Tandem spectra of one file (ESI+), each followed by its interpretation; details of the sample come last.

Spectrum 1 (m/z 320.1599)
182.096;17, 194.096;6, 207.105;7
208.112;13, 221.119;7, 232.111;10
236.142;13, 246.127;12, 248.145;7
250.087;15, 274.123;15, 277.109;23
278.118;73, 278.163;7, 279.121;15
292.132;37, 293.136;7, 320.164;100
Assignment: Formula candidates: C21H22NO2+, score 0.60. If right, neutral C21H21NO2, [M+H]+. If C21H22NO2+: main product ions: 292.132 C19H18NO2+, 278.118 C18H16NO2+, 274.123 C19H16NO+, 250.087 C16H12NO2+, 248.145 C18H18N+, 246.127 C18H16N+, 236.142 C17H18N+, 232.111 C17H14N+, 208.112 C15H14N+, 194.096 C14H12N+, 182.096 C13H12N+. Elutes at 613 s.

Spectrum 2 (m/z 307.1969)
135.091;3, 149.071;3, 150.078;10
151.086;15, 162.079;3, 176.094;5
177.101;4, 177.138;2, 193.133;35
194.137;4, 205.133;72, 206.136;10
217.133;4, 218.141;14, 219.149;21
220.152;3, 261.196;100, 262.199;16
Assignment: Formula candidates: C17H27N2O3+, score 0.08. Elutes at 505 s.

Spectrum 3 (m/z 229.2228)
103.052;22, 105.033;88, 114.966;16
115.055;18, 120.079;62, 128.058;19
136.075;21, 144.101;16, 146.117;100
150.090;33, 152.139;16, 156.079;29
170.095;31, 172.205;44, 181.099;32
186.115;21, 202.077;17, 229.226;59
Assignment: No annotation. Elutes at 584 s.

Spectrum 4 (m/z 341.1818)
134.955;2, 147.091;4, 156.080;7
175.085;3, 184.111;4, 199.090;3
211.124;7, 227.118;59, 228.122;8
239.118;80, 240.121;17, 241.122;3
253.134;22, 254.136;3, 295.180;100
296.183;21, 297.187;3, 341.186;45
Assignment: Best ion formula, uncertain: C20H25N2O3+. Estimated probability 0.53. Elutes at 520 s.
Assigned peaks: m/z 156.080 C11H10N+ (C9H15NO3 lost) | m/z 211.124 C14H15N2+ (C6H10O3 lost) | m/z 227.118 C14H15N2O+ (C6H10O2 lost) | m/z 239.118 C15H15N2O+ (C5H10O2 lost) | m/z 253.134 C16H17N2O+ (C4H8O2 lost) | m/z 295.180 C19H23N2O+ (CH2O2 lost) | m/z 341.186 precursor

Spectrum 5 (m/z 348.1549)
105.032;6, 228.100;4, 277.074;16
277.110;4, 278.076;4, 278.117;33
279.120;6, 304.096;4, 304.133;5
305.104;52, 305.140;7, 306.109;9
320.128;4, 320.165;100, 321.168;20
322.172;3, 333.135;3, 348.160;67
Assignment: Formula candidates: C22H22NO3+, score 0.66; C14H26N3O5S+, score 0.15; C19H23FNO4+, score 0.09. If C22H22NO3+: peaks explained: 320.165 C21H22NO2+, 320.128 C20H18NO3+, 304.133 C20H18NO2+, 278.117 C18H16NO2+, 105.032 C7H5O+. Elutes at 633 s.

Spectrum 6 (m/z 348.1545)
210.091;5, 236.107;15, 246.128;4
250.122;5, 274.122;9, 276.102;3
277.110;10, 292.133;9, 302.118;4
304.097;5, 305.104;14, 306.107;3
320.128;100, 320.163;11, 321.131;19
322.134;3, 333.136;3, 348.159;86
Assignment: Probably not a sample metabolite as such: iron adduct ion, FeC15H32O5+. Estimated probability 0.81. Elutes at 686 s.

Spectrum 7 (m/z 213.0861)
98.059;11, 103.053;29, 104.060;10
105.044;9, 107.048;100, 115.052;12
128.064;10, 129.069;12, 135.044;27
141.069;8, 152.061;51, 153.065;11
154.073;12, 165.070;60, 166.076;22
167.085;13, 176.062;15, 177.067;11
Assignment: The ion at 107.048 would be the monomer if this is a proton-bound dimer. Mass differences fit 2 H2O to 177.067. Elutes at 526 s.

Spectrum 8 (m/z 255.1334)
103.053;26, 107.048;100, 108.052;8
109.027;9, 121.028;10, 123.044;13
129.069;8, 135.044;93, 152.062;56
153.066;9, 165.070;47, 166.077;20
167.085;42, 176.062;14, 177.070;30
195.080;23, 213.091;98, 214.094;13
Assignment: Formula candidates: C17H19O2+, score 0.40. Elutes at 526 s.

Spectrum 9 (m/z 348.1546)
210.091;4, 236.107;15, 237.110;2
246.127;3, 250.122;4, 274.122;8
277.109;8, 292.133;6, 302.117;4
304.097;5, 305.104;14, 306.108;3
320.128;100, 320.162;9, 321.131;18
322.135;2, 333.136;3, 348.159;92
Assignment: Probably not a sample metabolite as such: iron adduct ion, FeC15H32O5+. Estimated probability 0.81. Elutes at 688 s.

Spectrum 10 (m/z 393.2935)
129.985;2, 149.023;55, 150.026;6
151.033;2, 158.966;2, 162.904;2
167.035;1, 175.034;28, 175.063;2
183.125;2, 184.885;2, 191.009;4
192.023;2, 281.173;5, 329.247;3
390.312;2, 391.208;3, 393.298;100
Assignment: Best ion formula, uncertain: C22H42NaO4+. A better scan would help confirm this. Elutes at 862 s.

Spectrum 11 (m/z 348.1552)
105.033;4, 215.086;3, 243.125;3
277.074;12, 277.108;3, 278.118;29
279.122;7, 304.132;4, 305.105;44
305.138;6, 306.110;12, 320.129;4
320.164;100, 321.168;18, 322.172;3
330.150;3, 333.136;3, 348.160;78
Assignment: Formula candidates: C22H22NO3+, score 0.22. Elutes at 634 s.

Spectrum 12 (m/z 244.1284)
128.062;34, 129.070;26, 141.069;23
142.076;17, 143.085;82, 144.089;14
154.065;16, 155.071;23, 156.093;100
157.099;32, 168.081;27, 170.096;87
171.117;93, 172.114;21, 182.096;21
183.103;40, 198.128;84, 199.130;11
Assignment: Likely formula C15H17NO2 ([M+H]+, ion C15H18NO2+). Estimated probability 0.73. Elutes at 506 s.
Assigned peaks: m/z 129.070 C10H9+ (C5H9NO2 lost) | m/z 141.069 C11H9+ (C4H9NO2 lost) | m/z 143.085 C11H11+ (C4H7NO2 lost) | m/z 154.065 C11H8N+ (C4H10O2 lost) | m/z 157.099 C12H13+ (C3H5NO2 lost) | m/z 168.081 C12H10N+ (C3H8O2 lost) | m/z 170.096 C12H12N+ (C3H6O2 lost) | m/z 171.117 C13H15+ (C2H3NO2 lost) | m/z 182.096 C13H12N+ (C2H6O2 lost) | m/z 198.128 C14H16N+ (CH2O2 lost)

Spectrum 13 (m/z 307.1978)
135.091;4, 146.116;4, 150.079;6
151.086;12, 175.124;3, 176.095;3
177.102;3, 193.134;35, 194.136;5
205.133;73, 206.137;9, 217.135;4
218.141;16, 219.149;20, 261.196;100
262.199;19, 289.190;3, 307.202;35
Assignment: Formula candidates: C17H27N2O3+, score 0.70. If right, neutral C17H26N2O3, [M+H]+. If C17H27N2O3+: main product ions: 261.196 C16H25N2O+, 219.149 C13H19N2O+, 205.133 C12H17N2O+, 193.134 C11H17N2O+, 151.086 C8H11N2O+, 146.116 C7H16NO2+, 135.091 C8H11N2+. Elutes at 508 s.

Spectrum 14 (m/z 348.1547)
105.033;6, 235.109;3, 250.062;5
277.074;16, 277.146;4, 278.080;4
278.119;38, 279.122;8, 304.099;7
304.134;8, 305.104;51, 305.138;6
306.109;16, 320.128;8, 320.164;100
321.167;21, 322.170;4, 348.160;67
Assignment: Formula candidates: C19H23FNO4+, score 0.09. Elutes at 632 s.

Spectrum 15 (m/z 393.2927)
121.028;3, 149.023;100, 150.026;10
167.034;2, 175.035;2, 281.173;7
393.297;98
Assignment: Likely formula C22H42O4 ([M+Na]+, ion C22H42NaO4+). Elutes at 865 s.

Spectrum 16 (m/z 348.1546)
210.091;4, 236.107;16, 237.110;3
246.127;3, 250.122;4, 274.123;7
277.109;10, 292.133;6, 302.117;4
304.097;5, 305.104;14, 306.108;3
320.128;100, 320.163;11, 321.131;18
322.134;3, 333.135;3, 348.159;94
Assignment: Probably not a sample metabolite as such: iron adduct ion, FeC15H32O5+. Estimated probability 0.81. Elutes at 687 s.

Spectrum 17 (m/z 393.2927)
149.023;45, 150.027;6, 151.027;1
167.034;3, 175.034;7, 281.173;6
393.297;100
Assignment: Likely formula C22H42O4 ([M+Na]+, ion C22H42NaO4+). Elutes at 869 s.

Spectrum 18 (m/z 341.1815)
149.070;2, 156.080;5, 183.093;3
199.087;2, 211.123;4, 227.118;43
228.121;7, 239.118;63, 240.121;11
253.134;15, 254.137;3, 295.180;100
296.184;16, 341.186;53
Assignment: Best ion formula, uncertain: C20H25N2O3+. Estimated probability 0.53. Elutes at 523 s.
Assigned peaks: m/z 156.080 C11H10N+ (C9H15NO3 lost) | m/z 227.118 C14H15N2O+ (C6H10O2 lost) | m/z 239.118 C15H15N2O+ (C5H10O2 lost) | m/z 253.134 C16H17N2O+ (C4H8O2 lost) | m/z 295.180 C19H23N2O+ (CH2O2 lost) | m/z 341.186 precursor

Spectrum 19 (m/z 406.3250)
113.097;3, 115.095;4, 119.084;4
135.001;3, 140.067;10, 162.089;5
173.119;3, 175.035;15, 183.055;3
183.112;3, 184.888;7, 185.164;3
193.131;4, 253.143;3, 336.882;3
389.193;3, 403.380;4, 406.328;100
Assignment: No confident match or formula. Elutes at 839 s.

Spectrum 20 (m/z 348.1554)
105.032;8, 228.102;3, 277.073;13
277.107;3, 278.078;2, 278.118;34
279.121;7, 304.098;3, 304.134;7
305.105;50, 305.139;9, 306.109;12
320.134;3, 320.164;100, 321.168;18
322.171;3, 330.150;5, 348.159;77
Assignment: Formula candidates: C22H22NO3+, score 0.44. Elutes at 635 s.

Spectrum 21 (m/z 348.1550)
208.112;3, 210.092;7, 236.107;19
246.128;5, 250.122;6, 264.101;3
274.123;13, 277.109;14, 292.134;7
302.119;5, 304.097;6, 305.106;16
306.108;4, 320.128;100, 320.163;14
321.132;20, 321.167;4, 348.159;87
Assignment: Probably not a sample metabolite as such: iron adduct ion, FeC15H32O5+. Estimated probability 0.81. Elutes at 685 s.

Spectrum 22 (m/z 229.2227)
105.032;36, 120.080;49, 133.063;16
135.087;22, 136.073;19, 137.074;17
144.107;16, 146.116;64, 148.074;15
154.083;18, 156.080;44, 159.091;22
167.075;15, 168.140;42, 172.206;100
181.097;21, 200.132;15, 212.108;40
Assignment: Unknown. Elutes at 584 s.

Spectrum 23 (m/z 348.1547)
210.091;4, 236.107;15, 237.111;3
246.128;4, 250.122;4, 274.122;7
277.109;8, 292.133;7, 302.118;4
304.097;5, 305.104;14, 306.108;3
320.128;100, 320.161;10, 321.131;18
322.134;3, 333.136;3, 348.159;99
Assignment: Probably not a sample metabolite as such: iron adduct ion, FeC15H32O5+. Estimated probability 0.81. Elutes at 690 s.

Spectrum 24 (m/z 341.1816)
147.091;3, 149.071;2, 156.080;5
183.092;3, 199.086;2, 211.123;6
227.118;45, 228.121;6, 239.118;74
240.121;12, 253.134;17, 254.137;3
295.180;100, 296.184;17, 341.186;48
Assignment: Best ion formula, uncertain: C20H25N2O3+. Estimated probability 0.53. Elutes at 522 s.
Assigned peaks: m/z 156.080 C11H10N+ (C9H15NO3 lost) | m/z 211.123 C14H15N2+ (C6H10O3 lost) | m/z 227.118 C14H15N2O+ (C6H10O2 lost) | m/z 239.118 C15H15N2O+ (C5H10O2 lost) | m/z 253.134 C16H17N2O+ (C4H8O2 lost) | m/z 295.180 C19H23N2O+ (CH2O2 lost) | m/z 341.186 precursor

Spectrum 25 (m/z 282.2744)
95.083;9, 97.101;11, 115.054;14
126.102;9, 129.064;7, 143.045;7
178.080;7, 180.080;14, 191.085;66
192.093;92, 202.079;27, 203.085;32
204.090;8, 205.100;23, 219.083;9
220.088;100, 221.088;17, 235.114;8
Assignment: Unknown. Elutes at 720 s.

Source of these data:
Species: Photorhabdus or Xenorhabdus
Acquired on: impact
Study design: A screen of 114 Photorhabdus and Xenorhabdus strains from Thailand, each extracted with methanol after growth in two different media. The aim is to profile the secondary metabolites of the strains.
Preparation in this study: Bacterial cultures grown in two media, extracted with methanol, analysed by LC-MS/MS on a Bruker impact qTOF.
Sample: material: bacterial culture extract; extract: methanol; method: Bruker impact qTOF LC-MS/MS
Data set: PhotoXeno Thai screen
Repository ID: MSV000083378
